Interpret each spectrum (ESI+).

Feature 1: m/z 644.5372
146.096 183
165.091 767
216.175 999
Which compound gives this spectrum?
Formula candidates: C37H75NO5P+ (73% of fragment height); C39H70N3O4+ (73% of fragment height). Retention time: 650 s.

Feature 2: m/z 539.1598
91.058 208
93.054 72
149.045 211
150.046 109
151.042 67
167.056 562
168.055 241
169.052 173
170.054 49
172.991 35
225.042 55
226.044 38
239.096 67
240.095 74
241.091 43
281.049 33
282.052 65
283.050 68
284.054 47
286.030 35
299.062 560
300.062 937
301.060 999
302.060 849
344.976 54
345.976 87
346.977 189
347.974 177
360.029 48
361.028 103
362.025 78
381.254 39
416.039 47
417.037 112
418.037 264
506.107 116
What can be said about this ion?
Unknown. Retention time: 654 s.

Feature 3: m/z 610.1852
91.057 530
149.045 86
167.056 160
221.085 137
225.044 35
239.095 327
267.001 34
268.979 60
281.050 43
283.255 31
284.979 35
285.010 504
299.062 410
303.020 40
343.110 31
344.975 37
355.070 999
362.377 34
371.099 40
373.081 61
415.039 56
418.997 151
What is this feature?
Reads as siloxane background ion. Retention time: 693 s.

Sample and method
Acquired on: Q Exactive
Run type: blank
Method: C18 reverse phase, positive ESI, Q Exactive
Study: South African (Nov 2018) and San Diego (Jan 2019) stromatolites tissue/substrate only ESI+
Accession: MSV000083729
